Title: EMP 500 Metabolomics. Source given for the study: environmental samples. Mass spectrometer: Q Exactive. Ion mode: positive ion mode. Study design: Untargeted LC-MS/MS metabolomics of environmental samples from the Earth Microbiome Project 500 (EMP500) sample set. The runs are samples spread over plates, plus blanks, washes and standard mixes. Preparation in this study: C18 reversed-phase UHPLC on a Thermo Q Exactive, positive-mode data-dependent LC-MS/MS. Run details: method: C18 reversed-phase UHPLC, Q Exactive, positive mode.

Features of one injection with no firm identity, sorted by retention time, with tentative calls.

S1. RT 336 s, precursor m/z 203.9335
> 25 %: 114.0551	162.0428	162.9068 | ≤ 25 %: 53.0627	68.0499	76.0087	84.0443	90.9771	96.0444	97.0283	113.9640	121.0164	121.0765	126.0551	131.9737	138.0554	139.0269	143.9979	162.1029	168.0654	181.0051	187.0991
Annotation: No confident formula. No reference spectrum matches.

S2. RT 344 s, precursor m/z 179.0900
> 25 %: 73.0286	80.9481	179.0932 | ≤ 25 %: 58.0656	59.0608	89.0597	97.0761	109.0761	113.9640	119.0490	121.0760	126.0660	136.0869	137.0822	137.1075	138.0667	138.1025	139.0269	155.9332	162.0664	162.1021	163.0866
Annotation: Fragments with one fitting formula: 126.0660 C5H8N3O+, 89.0597 C4H9O2+, 73.0286 C3H5O2+, 58.0656 C3H8N+. No confident formula. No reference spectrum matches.

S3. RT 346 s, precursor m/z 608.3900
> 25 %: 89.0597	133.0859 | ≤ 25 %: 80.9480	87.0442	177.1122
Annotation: Fragments with one fitting formula: 89.0597 C4H9O2+, 87.0442 C4H7O2+. No confident formula. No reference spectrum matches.

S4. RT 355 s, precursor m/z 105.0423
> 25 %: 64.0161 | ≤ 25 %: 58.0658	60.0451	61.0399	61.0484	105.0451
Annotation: Tentative composition C4H6N2Na+. A better scan would help confirm this. (p = 0.71).
Annotated peaks: 64.0161 C2H3NNa+

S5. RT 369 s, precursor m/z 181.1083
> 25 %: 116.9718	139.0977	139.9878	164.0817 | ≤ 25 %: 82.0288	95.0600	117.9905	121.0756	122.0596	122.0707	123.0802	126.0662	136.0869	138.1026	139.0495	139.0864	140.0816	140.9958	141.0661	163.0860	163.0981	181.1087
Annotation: C8H13N4O+; most likely C8H12N4O as [M+H]+. No structure assigned. (p = 0.72).
Annotated peaks: 181.1087 C8H13N4O+ precursor; 164.0817 C8H10N3O+; 163.0981 C8H11N4+; 140.0816 C6H10N3O+; 139.0977 C6H11N4+; 139.0864 C7H11N2O+; 138.1026 C7H12N3+; 136.0869 C7H10N3+; 126.0662 C5H8N3O+; 122.0707 C6H8N3+; 122.0596 C7H8NO+; 121.0756 C7H9N2+; 82.0288 C4H4NO+

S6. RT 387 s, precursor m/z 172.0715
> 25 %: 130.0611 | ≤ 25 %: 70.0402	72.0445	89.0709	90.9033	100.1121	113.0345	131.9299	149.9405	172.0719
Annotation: C6H10N3O3+; most likely C6H9N3O3 as [M+H]+. No structure assigned. (p = 0.90).
Annotated peaks: 172.0719 C6H10N3O3+ precursor; 130.0611 C4H8N3O2+; 89.0709 C3H9N2O+; 72.0445 C3H6NO+
Ranked candidates for C6H9N3O3 [M+H]+: 1-[2-(nitromethylidene)imidazolidin-1-yl]ethanone, CC(=O)N1CCNC1=C[N+](=O)[O-], p=0.11; none of these, p=0.89

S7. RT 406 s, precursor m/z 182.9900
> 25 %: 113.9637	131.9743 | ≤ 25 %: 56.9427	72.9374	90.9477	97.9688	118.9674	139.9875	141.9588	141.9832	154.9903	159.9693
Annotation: Likely inorganic or metal-containing ion. (p = 0.80)

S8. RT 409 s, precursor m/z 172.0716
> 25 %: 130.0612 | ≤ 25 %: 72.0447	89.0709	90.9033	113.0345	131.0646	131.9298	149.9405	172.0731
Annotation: C6H10N3O3+; most likely C6H9N3O3 as [M+H]+. No structure assigned. (p = 0.89).
Annotated peaks: 172.0731 C6H10N3O3+ precursor; 130.0612 C4H8N3O2+; 89.0709 C3H9N2O+; 72.0447 C3H6NO+

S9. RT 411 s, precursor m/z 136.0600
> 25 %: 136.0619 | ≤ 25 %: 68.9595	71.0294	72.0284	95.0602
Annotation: Tentative composition C4H10NO4+. A better scan would help confirm this.

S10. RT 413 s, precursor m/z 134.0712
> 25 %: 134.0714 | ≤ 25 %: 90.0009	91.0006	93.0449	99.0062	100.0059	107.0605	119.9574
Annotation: Tentative composition C7H8N3+. The call may need more than this one scan.

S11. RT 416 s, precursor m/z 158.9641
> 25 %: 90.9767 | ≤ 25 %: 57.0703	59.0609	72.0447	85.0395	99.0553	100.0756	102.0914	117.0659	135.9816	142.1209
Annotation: Likely inorganic or metal-containing ion. A better scan would help confirm this. (p = 0.78)

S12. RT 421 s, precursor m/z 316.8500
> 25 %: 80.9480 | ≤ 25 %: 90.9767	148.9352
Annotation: Likely inorganic or metal-containing ion. (p = 0.80)

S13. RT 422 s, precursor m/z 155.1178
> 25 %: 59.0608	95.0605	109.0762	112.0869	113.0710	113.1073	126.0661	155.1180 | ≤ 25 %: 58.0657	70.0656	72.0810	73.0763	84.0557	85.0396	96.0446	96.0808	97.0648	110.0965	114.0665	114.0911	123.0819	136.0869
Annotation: C8H15N2O+; most likely C8H14N2O as [M+H]+. No structure assigned. (p = 0.77).
Annotated peaks: 155.1180 C8H15N2O+ precursor; 114.0911 C6H12NO+; 113.1073 C6H13N2+; 113.0710 C5H9N2O+; 110.0965 C7H12N+; 109.0762 C6H9N2+; 96.0808 C6H10N+; 96.0446 C5H6NO+; 95.0605 C5H7N2+; 85.0396 C3H5N2O+; 73.0763 C3H9N2+; 72.0810 C4H10N+; 70.0656 C4H8N+; 59.0608 C2H7N2+; 58.0657 C3H8N+

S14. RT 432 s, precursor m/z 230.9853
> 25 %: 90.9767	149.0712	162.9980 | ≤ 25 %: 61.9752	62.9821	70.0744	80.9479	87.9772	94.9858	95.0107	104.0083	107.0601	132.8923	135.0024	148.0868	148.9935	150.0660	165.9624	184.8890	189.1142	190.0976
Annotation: No confident formula. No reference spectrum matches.

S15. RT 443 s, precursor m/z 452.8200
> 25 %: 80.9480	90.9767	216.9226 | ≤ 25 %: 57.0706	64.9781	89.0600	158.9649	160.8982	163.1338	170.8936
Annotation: Likely inorganic or metal-containing ion. (p = 0.80)

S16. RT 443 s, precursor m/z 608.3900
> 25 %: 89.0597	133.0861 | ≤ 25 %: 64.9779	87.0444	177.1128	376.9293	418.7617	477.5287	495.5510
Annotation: Fragments with one fitting formula: 89.0597 C4H9O2+, 87.0444 C4H7O2+. Tentative formulas, best first: C32H54N3O8+ (score 0.31, explains 66%); C30H59NO9P+ (score 0.12, explains 66%). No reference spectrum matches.

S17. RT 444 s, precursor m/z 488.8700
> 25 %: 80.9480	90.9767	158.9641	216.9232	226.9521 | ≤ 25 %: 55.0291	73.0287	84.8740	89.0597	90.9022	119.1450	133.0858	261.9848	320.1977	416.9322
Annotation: Likely inorganic or metal-containing ion. (p = 0.80)

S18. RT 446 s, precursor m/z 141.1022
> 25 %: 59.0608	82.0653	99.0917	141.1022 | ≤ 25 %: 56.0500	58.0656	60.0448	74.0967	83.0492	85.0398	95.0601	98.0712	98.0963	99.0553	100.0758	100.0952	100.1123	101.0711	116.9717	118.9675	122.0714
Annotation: C7H13N2O+; most likely C7H12N2O as [M+H]+. No structure assigned. (p = 0.83).
Annotated peaks: 141.1022 C7H13N2O+ precursor; 101.0711 C4H9N2O+; 100.0758 C5H10NO+; 99.0917 C5H11N2+; 99.0553 C4H7N2O+; 98.0963 C6H12N+; 83.0492 C5H7O+; 82.0653 C5H8N+; 74.0967 C4H12N+; 60.0448 C2H6NO+; 59.0608 C2H7N2+; 58.0656 C3H8N+; 56.0500 C3H6N+

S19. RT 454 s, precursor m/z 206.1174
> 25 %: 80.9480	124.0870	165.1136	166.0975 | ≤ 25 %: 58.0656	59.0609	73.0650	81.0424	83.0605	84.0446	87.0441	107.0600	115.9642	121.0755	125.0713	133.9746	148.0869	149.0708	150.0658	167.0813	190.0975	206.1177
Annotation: Tentative composition C12H16NO2+. May be an in-source fragment.

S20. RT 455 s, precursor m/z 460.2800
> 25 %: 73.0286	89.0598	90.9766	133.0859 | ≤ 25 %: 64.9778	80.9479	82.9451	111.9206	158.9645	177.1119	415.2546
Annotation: Fragments with one fitting formula: 89.0598 C4H9O2+, 73.0286 C3H5O2+. Tentative formulas, best first: C21H44NNaO6P+ (score 0.45, explains 58%); C25H38N3O5+ (score 0.44, explains 58%). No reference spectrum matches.

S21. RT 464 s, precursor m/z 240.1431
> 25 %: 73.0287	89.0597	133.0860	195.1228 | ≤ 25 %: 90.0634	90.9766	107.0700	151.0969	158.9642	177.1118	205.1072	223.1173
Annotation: [M+NH4]+ of C9H18O6, probably 2-[2-[2-(2-hydroxyethoxy)ethoxy]ethoxy]ethyl formate, O=COCCOCCOCCOCCO. Likely class: Carboxylic acids and derivatives. (p = 0.74).
Annotated peaks: 223.1173 C9H19O6+; 195.1228 C8H19O5+; 177.1118 C8H17O4+ from *CCOCCOCCOCCO; 151.0969 C6H15O4+; 107.0700 C4H11O3+; 89.0597 C4H9O2+ from *CCOCCO; 73.0287 C3H5O2+
Ranked candidates for C9H18O6 [M+NH4]+: 2-[2-[2-(2-hydroxyethoxy)ethoxy]ethoxy]ethyl formate, O=COCCOCCOCCOCCO, p=0.74; none of these, p=0.26

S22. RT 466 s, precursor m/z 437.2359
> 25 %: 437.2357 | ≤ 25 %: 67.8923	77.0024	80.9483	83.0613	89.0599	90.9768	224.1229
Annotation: Composition C18H38NaO10+; not identified further. Another ion of the same compound would help confirm this.
